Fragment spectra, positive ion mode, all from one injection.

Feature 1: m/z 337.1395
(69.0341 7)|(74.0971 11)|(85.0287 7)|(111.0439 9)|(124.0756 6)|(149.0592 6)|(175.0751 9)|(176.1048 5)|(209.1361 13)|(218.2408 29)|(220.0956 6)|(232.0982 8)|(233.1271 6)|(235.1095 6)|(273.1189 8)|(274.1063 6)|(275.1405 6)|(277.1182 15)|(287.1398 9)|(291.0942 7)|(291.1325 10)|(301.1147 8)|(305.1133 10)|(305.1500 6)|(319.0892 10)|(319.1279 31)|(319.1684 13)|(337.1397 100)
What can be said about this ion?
Ion formula probably C16H21N2O6+. Elutes at 105 s.

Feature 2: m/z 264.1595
(83.0493 1) [C5H7O+]|(84.0447 3) [C4H6NO+]|(110.0608 2) [C6H8NO+]|(111.0447 2) [C6H7O2+]|(119.8536 1)|(126.0554 2) [C6H8NO2+]|(132.0811 3) [C9H10N+]|(152.0702 2) [C8H10NO2+]|(160.1120 2) [C11H14N+]|(176.1068 3) [C11H14NO+ (loss of C4H8O2)]|(186.0914 2) [C12H12NO+ (loss of C3H10O2)]|(190.0863 2) [C11H12NO2+ (loss of C4H10O)]|(190.1231 5) [C12H16NO+ (loss of C3H6O2)]|(196.0971 2) [C10H14NO3+ (loss of C5H8)]|(204.0647 2)|(204.1015 7) [C12H14NO2+ (loss of C3H8O)]|(215.1095 1)|(218.1175 2) [C13H16NO2+ (loss of C2H6O)]|(232.0961 4)|(232.1358 3)|(246.1121 6)|(246.1534 7)|(264.1595 100) [C15H22NO3+ precursor]
What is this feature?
Ion formula probably C15H22NO3+. Confidence 0.89. Elutes at 103 s.

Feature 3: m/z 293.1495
(71.0497 2) [C4H7O+]|(85.0288 3) [C4H5O2+]|(108.0810 4) [C7H10N+]|(135.0918 3) [C8H11N2+]|(136.0757 6) [C8H10NO+]|(139.0391 2) [C7H7O3+]|(149.0262 2)|(154.0864 3) [C8H12NO2+]|(177.0222 2)|(178.0507 2) [C9H8NO3+]|(188.0708 2) [C11H10NO2+]|(205.0529 3)|(205.0980 2) [C11H13N2O2+ (loss of C4H8O2)]|(215.1179 2) [C13H15N2O+ (loss of C2H6O3)]|(219.1143 2)|(220.2792 4)|(231.1478 2)|(233.0925 3) [C12H13N2O3+ (loss of C3H8O)]|(233.1297 3) [C13H17N2O2+ (loss of C2H4O2)]|(243.0769 2)|(243.1123 3) [C14H15N2O2+ (loss of CH6O2)]|(247.1443 3) [C14H19N2O2+ (loss of CH2O2)]|(249.1242 3) [C13H17N2O3+ (loss of C2H4O)]|(261.1281 5)|(263.1389 4) [C14H19N2O3+ (loss of CH2O)]|(275.1015 5)|(275.1390 12) [C15H19N2O3+ (loss of H2O)]|(293.1506 100) [C15H21N2O4+ precursor]
Best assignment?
Ion C15H21N2O4+, likely [M+H]+ of C15H20N2O4; structure open. Confidence 0.81. Elutes at 105 s.

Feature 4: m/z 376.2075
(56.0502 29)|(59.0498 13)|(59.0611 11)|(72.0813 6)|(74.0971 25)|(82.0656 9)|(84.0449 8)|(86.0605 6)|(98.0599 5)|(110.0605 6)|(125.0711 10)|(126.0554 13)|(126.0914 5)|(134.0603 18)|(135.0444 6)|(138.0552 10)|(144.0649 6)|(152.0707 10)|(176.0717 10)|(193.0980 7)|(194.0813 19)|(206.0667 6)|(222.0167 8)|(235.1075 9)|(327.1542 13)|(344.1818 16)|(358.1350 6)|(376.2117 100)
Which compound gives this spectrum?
Precursor loses CH4O to 344.1818. Fragments with one fitting formula: 152.0707 C8H10NO2+, 138.0552 C7H8NO2+, 126.0914 C7H12NO+, 126.0554 C6H8NO2+, 125.0711 C6H9N2O+, 110.0605 C6H8NO+, 98.0599 C5H8NO+, 86.0605 C4H8NO+, 84.0449 C4H6NO+, 82.0656 C5H8N+, 72.0813 C4H10N+. Possible markers: 84.0449 (glutamate or glutamine fragment). No formula scored well. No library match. Elutes at 110 s.

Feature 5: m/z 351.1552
(69.0340 7) [C4H5O+]|(74.0971 35) [C4H12N+]|(84.0446 6) [C4H6NO+]|(99.0444 6) [C5H7O2+]|(101.0605 7) [C5H9O2+]|(109.0650 7) [C7H9O+]|(111.0445 6) [C6H7O2+]|(136.0753 8) [C8H10NO+]|(137.0588 7)|(158.0812 7) [C7H12NO3+]|(176.1435 6) [C12H18N+]|(187.0757 7) [C12H11O2+]|(205.0974 15) [C11H13N2O2+]|(241.0965 15)|(245.0888 7)|(273.1239 9) [C15H17N2O3+ (loss of C2H6O3)]|(277.1185 7) [C14H17N2O4+ (loss of C3H6O2)]|(287.0995 8)|(289.1536 14)|(291.0945 7)|(301.1185 25) [C16H17N2O4+ (loss of CH6O2)]|(305.1106 14)|(305.1475 8)|(315.1325 15)|(319.1300 13) [C16H19N2O5+ (loss of CH4O)]|(333.1056 17)|(333.1448 34) [C17H21N2O5+ (loss of H2O)]|(351.1550 100) [C17H23N2O6+ precursor]
Which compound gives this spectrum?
Ion C17H23N2O6+, likely [M+H]+ of C17H22N2O6; structure open. This scan alone may not settle the call. Confidence 0.74. Elutes at 109 s.

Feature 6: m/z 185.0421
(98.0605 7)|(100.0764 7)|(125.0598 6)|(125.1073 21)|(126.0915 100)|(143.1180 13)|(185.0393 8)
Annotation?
Ion formula probably C6H10NaO5+. The call may need more than this one scan. Some main peaks are unassigned, so the spectrum may be mixed. Elutes at 98 s.

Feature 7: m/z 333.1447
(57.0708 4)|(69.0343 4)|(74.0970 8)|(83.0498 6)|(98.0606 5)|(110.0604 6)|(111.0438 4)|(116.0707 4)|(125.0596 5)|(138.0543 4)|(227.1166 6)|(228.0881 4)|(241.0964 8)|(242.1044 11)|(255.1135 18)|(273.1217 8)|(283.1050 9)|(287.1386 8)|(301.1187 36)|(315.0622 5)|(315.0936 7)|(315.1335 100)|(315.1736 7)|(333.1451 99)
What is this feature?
Ion C17H21N2O5+, likely [M+H]+ of C17H20N2O5; structure open. Elutes at 108 s.

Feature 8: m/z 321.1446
(59.0499 4) [C3H7O+]|(63.0332 4)|(66.8861 4)|(74.0970 19) [C4H12N+]|(82.8789 4)|(85.0289 5) [C4H5O2+]|(122.0608 6) [C7H8NO+]|(131.0858 5) [C10H11+]|(152.0706 5) [C8H10NO2+]|(169.0489 7) [C8H9O4+]|(229.0968 5) [C13H13N2O2+ (loss of C3H8O3)]|(243.1137 6) [C14H15N2O2+ (loss of C2H6O3)]|(247.1137 6)|(251.9247 5)|(257.0909 9)|(261.1231 7) [C14H17N2O3+ (loss of C2H4O2)]|(271.1083 6) [C15H15N2O3+ (loss of CH6O2)]|(275.1024 9) [C14H15N2O4+ (loss of C2H6O)]|(275.1383 8)|(285.0846 11)|(289.1191 16) [C15H17N2O4+ (loss of CH4O)]|(303.0968 10)|(303.1336 21) [C16H19N2O4+ (loss of H2O)]|(321.1465 100) [C16H21N2O5+ precursor]
What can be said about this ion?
Ion formula probably C16H21N2O5+. Confidence 0.88. Elutes at 99 s.
Possible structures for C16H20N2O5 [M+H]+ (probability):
- COCCNC(=O)c1onc(-c2ccc(OC)cc2)c1C(C)O: 0.14
- something else: 0.86

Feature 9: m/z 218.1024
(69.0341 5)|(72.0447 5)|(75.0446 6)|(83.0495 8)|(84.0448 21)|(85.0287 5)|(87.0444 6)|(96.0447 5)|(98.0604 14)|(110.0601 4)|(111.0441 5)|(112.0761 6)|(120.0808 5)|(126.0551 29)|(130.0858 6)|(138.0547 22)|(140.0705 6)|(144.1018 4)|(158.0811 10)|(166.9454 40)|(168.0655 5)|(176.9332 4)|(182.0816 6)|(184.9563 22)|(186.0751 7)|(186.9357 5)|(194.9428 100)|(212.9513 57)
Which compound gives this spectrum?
The ion is C9H16NO5+. Elutes at 99 s.

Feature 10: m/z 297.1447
(74.0607 21) [C3H8NO+]|(84.0449 8) [C4H6NO+]|(98.0605 9) [C5H8NO+]|(121.0656 8) [C8H9O+]|(124.0764 21) [C7H10NO+]|(133.1009 8) [C10H13+]|(135.0804 9) [C9H11O+]|(136.0761 29) [C8H10NO+]|(137.0598 11) [C8H9O2+]|(140.0706 8) [C7H10NO2+]|(150.0924 8) [C9H12NO+]|(151.0757 11) [C9H11O2+]|(152.0711 10) [C8H10NO2+]|(162.0911 8) [C10H12NO+]|(177.0520 8)|(179.0702 34) [C10H11O3+]|(188.1070 10) [C12H14NO+]|(191.0692 12)|(196.0976 34) [C10H14NO3+]|(220.0984 9)|(236.0952 9)|(237.1249 19)|(248.0936 8)|(265.1205 14)|(279.0974 25)|(279.1360 28)|(279.1729 12)|(297.1460 100) [C14H21N2O5+ precursor]
What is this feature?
Ion formula probably C14H21N2O5+. Confidence 0.57. Elutes at 110 s.

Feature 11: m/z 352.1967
(57.0706 10) [C4H9+]|(70.0656 9) [C4H8N+]|(74.0609 9) [C3H8NO+]|(74.0970 100) [C4H12N+]|(84.0449 20) [C4H6NO+]|(87.0447 19) [C4H7O2+]|(98.0604 18) [C5H8NO+]|(101.0600 22) [C5H9O2+]|(111.0445 8) [C6H7O2+]|(128.0705 15) [C6H10NO2+]|(136.0763 13) [C8H10NO+]|(140.0694 9)|(144.1022 19) [C7H14NO2+]|(160.0965 49) [C7H14NO3+]|(168.0650 12) [C8H10NO3+]|(219.2306 29)|(228.1416 9)|(278.1411 10)|(289.1193 10)|(292.1602 10)|(302.1152 12)|(303.3230 10)|(320.1718 16) [C14H26NO7+ (loss of CH4O)]|(324.1526 8)|(334.1330 26)|(334.2043 13)
What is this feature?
Ion formula probably C15H30NO8+. This scan alone may not settle the call. Confidence 0.84. Elutes at 107 s.

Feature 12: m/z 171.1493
(55.0549 12) [C4H7+]|(72.0450 85) [C3H6NO+ (loss of C6H13N)]|(83.0497 14) [C5H7O+ (loss of C4H12N2)]|(83.0861 25) [C6H11+ (loss of C3H8N2O)]|(85.0288 4)|(89.0715 100) [C3H9N2O+ (loss of C6H10)]|(89.9403 5)|(97.0285 7)|(97.0651 5) [C6H9O+ (loss of C3H10N2)]|(111.0443 24)|(125.0599 6)|(130.9664 5)|(139.0392 9)|(148.9774 18)|(153.0549 4)|(171.1492 93) [C9H19N2O+ precursor]
Annotation?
[M+H]+ of C9H18N2O; best candidate, uncertain: 3-Cyclohexyl-1,1-dimethylurea, CN(C)C(=O)NC1CCCCC1. Confidence 0.62. Elutes at 106 s.
Possible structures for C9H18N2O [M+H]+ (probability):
- 3-Cyclohexyl-1,1-dimethylurea, CN(C)C(=O)NC1CCCCC1: 0.62
- something else: 0.38

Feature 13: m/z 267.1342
(60.0450 6) [C2H6NO+]|(81.0704 4) [C6H9+]|(83.0502 4) [C5H7O+]|(91.0547 4) [C7H7+]|(107.0853 5) [C8H11+]|(112.0758 8) [C6H10NO+]|(119.0496 6) [C8H7O+]|(119.0853 7) [C9H11+]|(120.0811 54) [C8H10N+]|(122.0601 4) [C7H8NO+]|(124.0762 19) [C7H10NO+]|(136.0761 9) [C8H10NO+]|(147.0812 5) [C10H11O+]|(147.1161 5) [C11H15+]|(178.0863 5) [C10H12NO2+ (loss of C3H7NO2)]|(179.0693 7)|(180.1016 5) [C10H14NO2+ (loss of C3H5NO2)]|(190.1230 11) [C12H16NO+ (loss of CH3NO3)]|(207.1148 6)|(221.1288 12) [C12H17N2O2+ (loss of CH2O2)]|(222.1122 5) [C12H16NO3+ (loss of CH3NO)]|(222.1491 12)|(235.1077 14) [C12H15N2O3+ (loss of CH4O)]|(235.1444 17)|(249.1222 24)|(249.1480 5)|(250.1071 6) [C13H16NO4+ (loss of NH3)]|(267.1345 100) [C13H19N2O4+ precursor]
Annotation?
Ion C13H19N2O4+, likely [M+H]+ of C13H18N2O4; structure open. Confidence 0.82. Elutes at 103 s.

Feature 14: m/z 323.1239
(72.0812 9) [C4H10N+]|(83.0497 10) [C5H7O+]|(85.0288 12) [C4H5O2+]|(119.0850 10) [C9H11+]|(124.0757 10) [C7H10NO+]|(145.0643 13) [C10H9O+]|(147.0802 10) [C10H11O+]|(159.0798 13) [C11H11O+]|(171.0797 11)|(173.0955 13) [C12H13O+]|(213.0918 10) [C14H13O2+]|(218.0263 18)|(218.0522 17)|(232.0958 10)|(234.1125 13) [C13H16NO3+ (loss of C2H3NO3)]|(249.1235 13) [C13H17N2O3+ (loss of C2H2O3)]|(259.1073 15) [C14H15N2O3+ (loss of CH2O2 + H2O)]|(260.0913 10) [C14H14NO4+ (loss of CH5NO2)]|(263.1004 11)|(273.1216 10)|(277.1177 28)|(278.1044 11)|(287.1026 16) [C15H15N2O4+ (loss of 2 H2O)]|(291.0976 33) [C14H15N2O5+ (loss of CH4O)]|(291.1337 24)|(305.1127 58)|(305.1497 45)|(323.1234 100) [C15H19N2O6+ precursor]
Which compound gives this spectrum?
Ion C15H19N2O6+, likely [M+H]+ of C15H18N2O6; structure open. Confidence 0.81. Elutes at 107 s.

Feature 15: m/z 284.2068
(67.0551 6) [C5H7+]|(70.0659 5)|(86.0211 5)|(89.0602 100) [C4H9O2+]|(89.9803 5)|(93.0705 6) [C7H9+]|(133.0863 56) [C6H13O3+]|(150.0904 5)|(151.0958 5) [C6H15O4+]|(177.1116 7)|(202.0865 6)|(224.0925 6)|(239.1490 36) [C10H23O6+ (loss of C2H7N)]|(266.1427 6)|(266.1762 9)|(269.9792 18)
What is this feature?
[M+NH4]+ of C12H26O6; best candidate, uncertain: 3,6,9,12,15-Pentaoxaheptadecan-1-ol, CCOCCOCCOCCOCCOCCO. Confidence 0.52. Elutes at 100 s.
Possible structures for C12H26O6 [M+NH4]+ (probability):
- 3,6,9,12,15-Pentaoxaheptadecan-1-ol, CCOCCOCCOCCOCCOCCO: 0.52
- something else: 0.48

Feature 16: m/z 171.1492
(55.0549 11) [C4H7+]|(72.0450 85) [C3H6NO+ (loss of C6H13N)]|(83.0496 14) [C5H7O+ (loss of C4H12N2)]|(83.0861 23) [C6H11+ (loss of C3H8N2O)]|(89.0714 100) [C3H9N2O+ (loss of C6H10)]|(97.0654 4) [C6H9O+ (loss of C3H10N2)]|(111.0444 20)|(111.0556 4)|(112.0478 5)|(125.0599 6)|(130.9672 5)|(139.0392 8)|(148.9771 22)|(171.1494 94) [C9H19N2O+ precursor]
Which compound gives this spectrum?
[M+H]+ of C9H18N2O; best candidate, uncertain: 3-Cyclohexyl-1,1-dimethylurea, CN(C)C(=O)NC1CCCCC1. Confidence 0.51. Elutes at 100 s.
Possible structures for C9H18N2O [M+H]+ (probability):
- 3-Cyclohexyl-1,1-dimethylurea, CN(C)C(=O)NC1CCCCC1: 0.51
- something else: 0.49

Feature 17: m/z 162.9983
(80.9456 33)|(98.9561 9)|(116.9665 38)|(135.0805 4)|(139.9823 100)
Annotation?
Reads as inorganic or metal-containing ion. Confidence 0.80. Elutes at 108 s.

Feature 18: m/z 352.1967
(57.0706 10) [C4H9+]|(58.0659 10) [C3H8N+]|(74.0606 10) [C3H8NO+]|(74.0971 100) [C4H12N+]|(81.0339 4) [C5H5O+]|(82.0655 4) [C5H8N+]|(84.0450 4) [C4H6NO+]|(87.0447 5) [C4H7O2+]|(88.0761 5) [C4H10NO+]|(98.0603 6) [C5H8NO+]|(99.0447 4) [C5H7O2+]|(101.0602 5) [C5H9O2+]|(111.0440 4) [C6H7O2+]|(124.0760 4) [C7H10NO+]|(144.1019 10) [C7H14NO2+]|(146.0812 8) [C6H12NO3+]|(160.0972 7) [C7H14NO3+]|(218.2668 6)|(320.1704 10) [C14H26NO7+ (loss of CH4O)]|(334.2043 5)|(335.1633 4)
Annotation?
Ion formula probably C15H30NO8+. This scan alone may not settle the call. Confidence 0.84. Elutes at 102 s.

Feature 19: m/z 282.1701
(57.0304 3)|(69.0342 3) [C4H5O+]|(74.0971 26) [C4H12N+]|(84.0814 3) [C5H10N+]|(112.0766 3) [C6H10NO+]|(124.0766 3) [C7H10NO+]|(127.0392 5) [C6H7O3+]|(136.0762 3) [C8H10NO+]|(169.0498 5) [C8H9O4+]|(176.1075 3) [C11H14NO+]|(183.1129 5)|(190.0861 3)|(197.0453 6)|(204.1029 5) [C12H14NO2+ (loss of C3H10O2)]|(208.0974 3) [C11H14NO3+ (loss of C4H10O)]|(208.1336 13) [C12H18NO2+ (loss of C3H6O2)]|(218.1180 2) [C13H16NO2+ (loss of C2H8O2)]|(222.1127 3) [C12H16NO3+ (loss of C3H8O)]|(222.1502 4) [C13H20NO2+ (loss of C2H4O2)]|(224.1124 3)|(236.1644 4) [C14H22NO2+ (loss of CH2O2)]|(246.1122 3)|(250.1087 5)|(264.0922 3)|(264.1244 12)|(264.1610 5)|(264.1936 3)|(282.1703 100) [C15H24NO4+ precursor]
Best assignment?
Ion C15H24NO4+, likely [M+H]+ of C15H23NO4; structure open. Confidence 0.71. Elutes at 109 s.

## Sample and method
Source given for the study: environmental samples
MS platform: Q Exactive HF
Preparation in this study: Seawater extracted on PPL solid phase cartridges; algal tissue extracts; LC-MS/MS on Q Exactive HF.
Water position: Mid_water
Setting: kelp forest site 1
Extract: PPL solid phase extraction
Material: seawater dissolved organic matter
Dataset: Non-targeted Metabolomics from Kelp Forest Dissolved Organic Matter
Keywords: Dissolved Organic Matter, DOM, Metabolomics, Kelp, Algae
